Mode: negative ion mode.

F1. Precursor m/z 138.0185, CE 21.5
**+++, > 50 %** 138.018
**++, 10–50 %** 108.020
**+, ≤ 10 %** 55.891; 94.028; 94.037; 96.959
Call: Reads as inorganic or metal-containing ion. A better scan would help confirm this. Confidence 0.78. It comes off at 33.3 min.

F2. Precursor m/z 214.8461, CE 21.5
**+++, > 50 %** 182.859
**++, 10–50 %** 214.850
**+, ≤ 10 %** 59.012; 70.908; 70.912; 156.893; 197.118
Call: Reads as inorganic or metal-containing ion. Confidence 0.80. The spectrum may be mixed. It comes off at 33.3 min.

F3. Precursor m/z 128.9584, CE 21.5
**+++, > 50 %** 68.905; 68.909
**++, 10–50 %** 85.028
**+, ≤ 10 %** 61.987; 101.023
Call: Reads as inorganic or metal-containing ion. Confidence 0.80. The spectrum may be mixed. It comes off at 33.3 min.

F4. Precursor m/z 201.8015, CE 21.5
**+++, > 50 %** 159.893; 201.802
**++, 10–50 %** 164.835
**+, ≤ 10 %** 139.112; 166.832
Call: Reads as inorganic or metal-containing ion. Confidence 0.80. The spectrum may be mixed. It comes off at 33.3 min.

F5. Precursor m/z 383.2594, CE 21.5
**+++, > 50 %** 383.260 [C25H35O3- (precursor)]
**+, ≤ 10 %** 163.112; 207.138 [C13H19O2-]; 337.217 [C23H29O2- loss of C2H6O]
Call: C25H35O3-; most likely C25H36O3 as [M-H]-. No structure assigned. Class: Benzene and substituted derivatives. Confidence 0.99. It comes off at 33.3 min.

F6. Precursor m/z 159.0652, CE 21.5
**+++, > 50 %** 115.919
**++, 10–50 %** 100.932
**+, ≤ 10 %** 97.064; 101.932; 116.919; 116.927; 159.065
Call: Reads as inorganic or metal-containing ion. Confidence 0.80. The spectrum may be mixed. It comes off at 33.3 min.

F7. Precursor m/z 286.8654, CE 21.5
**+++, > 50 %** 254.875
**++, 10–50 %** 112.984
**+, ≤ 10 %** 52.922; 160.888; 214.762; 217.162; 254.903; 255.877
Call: Reads as inorganic or metal-containing ion. A better scan would help confirm this. Confidence 0.78. It comes off at 33.3 min.

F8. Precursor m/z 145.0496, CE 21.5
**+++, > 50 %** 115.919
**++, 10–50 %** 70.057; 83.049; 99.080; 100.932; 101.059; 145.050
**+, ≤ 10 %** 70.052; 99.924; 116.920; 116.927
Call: Reads as inorganic or metal-containing ion. A better scan would help confirm this. Confidence 0.78. The spectrum may be mixed. It comes off at 33.3 min.

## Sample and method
Species: Solanum lycopersicum
Mass spectrometer: Thermo Q Exactive Plus Orbitrap
Method: C30 reversed phase, negative mode
Extract: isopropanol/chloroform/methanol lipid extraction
Material: roots
Strain: Moneymaker
Treatment: control (no waterlogging)
Sample: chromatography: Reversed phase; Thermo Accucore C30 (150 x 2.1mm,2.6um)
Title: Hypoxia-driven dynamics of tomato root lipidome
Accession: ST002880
